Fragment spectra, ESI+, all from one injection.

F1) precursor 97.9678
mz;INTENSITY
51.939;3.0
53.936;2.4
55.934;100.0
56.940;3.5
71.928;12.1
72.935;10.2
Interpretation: Likely inorganic or metal-containing ion. Estimated probability 0.80. RT = 0.2 min

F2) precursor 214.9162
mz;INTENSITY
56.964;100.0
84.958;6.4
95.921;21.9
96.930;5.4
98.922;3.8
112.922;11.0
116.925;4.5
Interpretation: Likely inorganic or metal-containing ion. Estimated probability 0.80. RT = 0.3 min

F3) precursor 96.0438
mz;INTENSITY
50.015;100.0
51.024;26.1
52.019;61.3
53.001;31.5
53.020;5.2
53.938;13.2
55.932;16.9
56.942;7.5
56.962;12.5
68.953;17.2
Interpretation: Ion C5H6NO+, likely [M+H]+ of C5H5NO; structure open. Estimated probability 0.86. RT = 0.4 min.
Fragment ions: 53.001 C3HO+; 52.019 C3H2N+; 51.024 C4H3+
Candidates for C5H5NO [M+H]+, with the chance of each: 2-Pyridone, O=c1cccc[nH]1: 0.33; pyran-4-imine, N=c1ccocc1: 0.06; 4-Pyridinol, O=c1cc[nH]cc1: 0.05; 3-hydroxypyridine, Oc1cccnc1: 0.03; something else: 0.53

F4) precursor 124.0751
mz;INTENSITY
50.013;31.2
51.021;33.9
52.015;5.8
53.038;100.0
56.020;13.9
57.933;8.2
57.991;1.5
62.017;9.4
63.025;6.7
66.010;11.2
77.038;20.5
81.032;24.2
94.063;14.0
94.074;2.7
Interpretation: Ion C7H10NO+, likely [M+H]+ of C7H9NO; structure open. Estimated probability 0.89. RT = 0.5 min.
Fragment ions: 94.063 C6H8N+; 77.038 C6H5+; 53.038 C4H5+

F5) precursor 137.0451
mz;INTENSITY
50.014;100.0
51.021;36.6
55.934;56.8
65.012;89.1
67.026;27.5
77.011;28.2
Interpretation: [M+H]+ of C5H4N4O; best candidate, uncertain: Allopurinol, Oc1ncnc2n[nH]cc12. Estimated probability 0.56. RT = 0.5 min.
Fragment ions: 65.012 C3HN2+
Candidates for C5H4N4O [M+H]+, with the chance of each: Allopurinol, Oc1ncnc2n[nH]cc12: 0.56; 3H-pyrazolo[4,3-d]pyrimidin-7-ol, Oc1ncnc2c1N=NC2: 0.04; 8H-purin-2-ol, Oc1ncc2c(n1)=NCN=2: 0.04; something else: 0.36

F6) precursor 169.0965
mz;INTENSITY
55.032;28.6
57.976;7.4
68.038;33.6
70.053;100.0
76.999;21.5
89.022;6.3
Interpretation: Ion C8H13N2O2+, likely [M+H]+ of C8H12N2O2; structure open. This scan alone may not settle the call. Estimated probability 0.72. RT = 0.6 min

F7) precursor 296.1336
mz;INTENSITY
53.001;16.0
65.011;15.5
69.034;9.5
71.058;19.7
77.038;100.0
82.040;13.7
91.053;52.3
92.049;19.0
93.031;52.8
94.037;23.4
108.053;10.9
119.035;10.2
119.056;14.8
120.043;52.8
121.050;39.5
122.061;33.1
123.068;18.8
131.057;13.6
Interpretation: Ion C12H18N5O4+, likely [M+H]+ of C12H17N5O4; structure open. Estimated probability 0.85. RT = 0.7 min.
Fragment ions: 122.061 C7H8NO+; 119.035 C5H3N4+; 92.049 C6H6N+; 91.053 C7H7+; 82.040 C3H4N3+; 77.038 C6H5+; 69.034 C4H5O+; 53.001 C3HO+
Candidates for C12H17N5O4 [M+H]+, with the chance of each: N6,N6-Dimethyladenosine, CN(C)c1ncnc2c1ncn2C1OC(CO)C(O)C1O: 0.24; something else: 0.76

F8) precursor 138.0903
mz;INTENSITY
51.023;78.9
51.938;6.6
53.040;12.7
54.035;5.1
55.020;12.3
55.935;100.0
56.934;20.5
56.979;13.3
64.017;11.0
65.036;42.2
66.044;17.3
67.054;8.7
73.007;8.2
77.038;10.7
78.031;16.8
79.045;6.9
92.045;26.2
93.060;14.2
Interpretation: Composition C8H12NO+; not identified further. This scan alone may not settle the call. Some main peaks are unassigned, so the spectrum may be mixed. RT = 0.7 min

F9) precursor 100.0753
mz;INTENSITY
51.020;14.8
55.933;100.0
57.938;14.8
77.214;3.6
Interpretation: Composition C5H10NO+; not identified further. Some main peaks are unassigned, so the spectrum may be mixed. RT = 0.7 min

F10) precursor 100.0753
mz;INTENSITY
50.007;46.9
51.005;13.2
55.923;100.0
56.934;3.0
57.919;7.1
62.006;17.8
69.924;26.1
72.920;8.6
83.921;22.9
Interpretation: Ion formula probably C5H10NO+. Some main peaks are unassigned, so the spectrum may be mixed. RT = 0.8 min

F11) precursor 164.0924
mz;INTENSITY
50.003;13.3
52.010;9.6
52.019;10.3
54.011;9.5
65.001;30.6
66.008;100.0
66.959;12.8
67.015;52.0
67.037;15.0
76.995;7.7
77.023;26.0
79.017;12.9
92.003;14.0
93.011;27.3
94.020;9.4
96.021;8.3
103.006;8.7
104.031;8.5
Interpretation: Ion C7H10N5+, likely [M+H]+ of C7H9N5; structure open. This scan alone may not settle the call. Estimated probability 0.73. RT = 0.8 min.
Fragment ions: 52.019 C3H2N+; 50.003 C3N+
Candidates for C7H9N5 [M+H]+, with the chance of each: 6-dimethylaminopurine, CN(C)c1ncnc2nc[nH]c12: 0.10; N-ethyl-7H-purin-6-amine, CCNc1ncnc2nc[nH]c12: 0.03; something else: 0.87

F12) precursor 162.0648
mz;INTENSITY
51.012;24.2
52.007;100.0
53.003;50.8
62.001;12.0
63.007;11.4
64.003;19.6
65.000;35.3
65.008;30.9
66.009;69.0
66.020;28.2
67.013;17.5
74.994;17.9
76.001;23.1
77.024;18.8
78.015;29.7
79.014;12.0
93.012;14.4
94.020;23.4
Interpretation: Ion C8H8N3O+, likely [M+H]+ of C8H7N3O; structure open. This scan alone may not settle the call. Estimated probability 0.77. RT = 0.8 min.
Fragment ions: 62.001 C4N+; 53.003 C3HO+
Candidates for C8H7N3O [M+H]+, with the chance of each: 1-([1,2,4]triazolo[1,5-a]pyridin-2-yl)ethanone, CC(=O)c1nc2ccccn2n1: 0.13; something else: 0.87

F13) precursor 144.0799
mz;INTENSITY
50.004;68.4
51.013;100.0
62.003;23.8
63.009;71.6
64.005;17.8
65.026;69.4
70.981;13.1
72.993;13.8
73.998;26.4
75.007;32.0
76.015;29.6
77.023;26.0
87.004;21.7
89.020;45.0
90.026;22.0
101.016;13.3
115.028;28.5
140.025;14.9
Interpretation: Composition C10H10N+; not identified further. This scan alone may not settle the call. Some main peaks are unassigned, so the spectrum may be mixed. RT = 0.8 min

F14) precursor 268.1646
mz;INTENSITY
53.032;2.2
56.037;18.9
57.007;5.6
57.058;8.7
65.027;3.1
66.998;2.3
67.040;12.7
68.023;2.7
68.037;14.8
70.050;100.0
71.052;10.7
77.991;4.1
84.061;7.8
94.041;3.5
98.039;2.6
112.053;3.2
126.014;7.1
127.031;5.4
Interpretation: Ion formula probably C13H22N3O3+. This scan alone may not settle the call. RT = 0.9 min

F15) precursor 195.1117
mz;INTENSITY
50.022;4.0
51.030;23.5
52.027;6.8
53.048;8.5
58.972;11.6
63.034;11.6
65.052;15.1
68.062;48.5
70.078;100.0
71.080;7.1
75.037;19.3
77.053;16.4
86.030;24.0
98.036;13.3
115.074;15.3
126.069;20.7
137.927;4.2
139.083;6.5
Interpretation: Ion C10H15N2O2+, likely [M+H]+ of C10H14N2O2; structure open. This scan alone may not settle the call. Estimated probability 0.79. RT = 0.9 min.
Fragment ions: 115.074 C6H11O2+
Candidates for C10H14N2O2 [M+H]+, with the chance of each: O=C1C2CCCN2C(=O)C2CCCN12: 0.35; something else: 0.65

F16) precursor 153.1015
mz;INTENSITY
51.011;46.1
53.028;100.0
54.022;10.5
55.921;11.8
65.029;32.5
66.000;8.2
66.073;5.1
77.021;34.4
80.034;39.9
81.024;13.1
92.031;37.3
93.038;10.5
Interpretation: Ion formula probably C8H13N2O+. This ion alone may not settle the call. Some main peaks are unassigned, so the spectrum may be mixed. RT = 0.9 min

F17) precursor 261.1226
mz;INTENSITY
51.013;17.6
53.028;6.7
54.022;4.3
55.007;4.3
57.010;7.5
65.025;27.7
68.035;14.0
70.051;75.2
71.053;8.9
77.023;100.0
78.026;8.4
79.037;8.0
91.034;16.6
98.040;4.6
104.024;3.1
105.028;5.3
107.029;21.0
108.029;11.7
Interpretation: Ion C14H17N2O3+, likely [M+H]+ of C14H16N2O3; structure open. This scan alone may not settle the call. Estimated probability 0.92. RT = 0.9 min.
Fragment ions: 105.028 C2H5N2O3+; 77.023 C2H5O3+
Candidates for C14H16N2O3 [M+H]+, with the chance of each: cyclo(Phe-4-Hyp), O=C1C(Cc2ccccc2)N=C(O)C2CC(O)CN12: 0.31; cyclo(-L-Phe-D-6-Hyp), O=C1C(Cc2ccccc2)N=C(O)C2(O)CCCN12: 0.06; CC12CCC(=O)N1C(Cc1ccccc1)C(=O)N2O: 0.06; O=C1NC(Cc2ccccc2)C(=O)N2CCC(O)C12: 0.05; something else: 0.52

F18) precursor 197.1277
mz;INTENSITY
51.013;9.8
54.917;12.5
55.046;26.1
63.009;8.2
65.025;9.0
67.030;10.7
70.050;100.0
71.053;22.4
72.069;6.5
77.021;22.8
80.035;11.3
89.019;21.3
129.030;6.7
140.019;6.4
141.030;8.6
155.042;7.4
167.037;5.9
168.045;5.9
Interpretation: Ion formula probably C10H17N2O2+. This scan alone may not settle the call. Some main peaks are unassigned, so the spectrum may be mixed. RT = 0.9 min

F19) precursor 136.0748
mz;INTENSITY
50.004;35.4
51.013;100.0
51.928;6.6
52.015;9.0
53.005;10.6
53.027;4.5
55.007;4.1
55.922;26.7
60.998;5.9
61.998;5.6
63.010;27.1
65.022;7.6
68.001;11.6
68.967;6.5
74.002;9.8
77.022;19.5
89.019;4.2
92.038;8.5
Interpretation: Ion formula probably C8H10NO+. This scan alone may not settle the call. Some main peaks are unassigned, so the spectrum may be mixed. RT = 1.0 min

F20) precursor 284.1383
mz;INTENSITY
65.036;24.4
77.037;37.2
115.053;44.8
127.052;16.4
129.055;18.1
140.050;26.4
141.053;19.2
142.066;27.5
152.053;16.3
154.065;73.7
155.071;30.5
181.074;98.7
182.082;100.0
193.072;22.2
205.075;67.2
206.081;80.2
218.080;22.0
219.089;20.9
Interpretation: Ion C16H18N3O2+, likely [M+H]+ of C16H17N3O2; structure open. Class: Harmala alkaloids. Estimated probability 0.76. RT = 1.0 min.
Fragment ions: 219.089 C15H11N2+; 205.075 C14H9N2+; 181.074 C12H9N2+; 154.065 C11H8N+; 142.066 C10H8N+; 140.050 C10H6N+; 115.053 C9H7+; 77.037 C6H5+

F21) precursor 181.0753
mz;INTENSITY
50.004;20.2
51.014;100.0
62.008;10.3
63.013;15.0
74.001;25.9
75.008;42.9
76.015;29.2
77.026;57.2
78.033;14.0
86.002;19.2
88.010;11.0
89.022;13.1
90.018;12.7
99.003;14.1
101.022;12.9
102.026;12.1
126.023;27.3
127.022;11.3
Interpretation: Composition C12H9N2+; not identified further. This scan alone may not settle the call. Some main peaks are unassigned, so the spectrum may be mixed. RT = 1.0 min

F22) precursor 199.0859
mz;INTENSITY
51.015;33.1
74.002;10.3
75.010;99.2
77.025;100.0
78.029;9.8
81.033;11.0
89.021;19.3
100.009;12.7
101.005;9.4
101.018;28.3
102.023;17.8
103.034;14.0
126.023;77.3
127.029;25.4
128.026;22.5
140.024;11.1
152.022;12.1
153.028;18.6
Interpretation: Composition C12H11N2O+; not identified further. This scan alone may not settle the call. RT = 1.0 min

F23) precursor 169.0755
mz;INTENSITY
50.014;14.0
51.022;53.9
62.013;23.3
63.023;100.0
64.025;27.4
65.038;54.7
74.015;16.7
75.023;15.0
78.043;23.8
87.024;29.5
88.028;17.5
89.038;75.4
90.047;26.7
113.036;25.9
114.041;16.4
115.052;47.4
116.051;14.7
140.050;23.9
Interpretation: [M+H]+ of C11H8N2; best candidate, uncertain: Norharman, c1ccc2c(c1)[nH]c1cnccc12. Estimated probability 0.52. RT = 1.1 min.
Fragment ions: 140.050 C10H6N+; 115.052 C9H7+; 89.038 C7H5+; 65.038 C5H5+; 63.023 C5H3+; 51.022 C4H3+
Candidates for C11H8N2 [M+H]+, with the chance of each: Norharman, c1ccc2c(c1)[nH]c1cnccc12: 0.52; C1=Cc2c[nH]c3cccc(c23)C=N1: 0.04; something else: 0.44

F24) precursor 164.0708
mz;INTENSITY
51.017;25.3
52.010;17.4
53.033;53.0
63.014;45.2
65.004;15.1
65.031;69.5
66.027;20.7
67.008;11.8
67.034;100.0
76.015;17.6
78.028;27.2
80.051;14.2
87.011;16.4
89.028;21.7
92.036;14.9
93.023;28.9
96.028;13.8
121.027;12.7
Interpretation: Ion formula probably C9H10NO2+. This scan alone may not settle the call. Some main peaks are unassigned, so the spectrum may be mixed. RT = 1.1 min

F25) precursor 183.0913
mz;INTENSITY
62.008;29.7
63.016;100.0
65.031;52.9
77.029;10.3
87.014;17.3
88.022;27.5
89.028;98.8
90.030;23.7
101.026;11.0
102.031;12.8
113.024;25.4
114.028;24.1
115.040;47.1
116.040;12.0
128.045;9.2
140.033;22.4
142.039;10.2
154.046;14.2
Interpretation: Ion formula probably C12H11N2+. This scan alone may not settle the call. Some main peaks are unassigned, so the spectrum may be mixed. RT = 1.1 min

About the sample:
Sample origin: Antarctic bacteria
Instrument: Agilent QTOF
Study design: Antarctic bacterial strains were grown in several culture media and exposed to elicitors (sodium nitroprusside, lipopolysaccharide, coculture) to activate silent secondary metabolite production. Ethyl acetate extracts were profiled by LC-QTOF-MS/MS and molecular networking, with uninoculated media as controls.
Sample: medium: YES
Title: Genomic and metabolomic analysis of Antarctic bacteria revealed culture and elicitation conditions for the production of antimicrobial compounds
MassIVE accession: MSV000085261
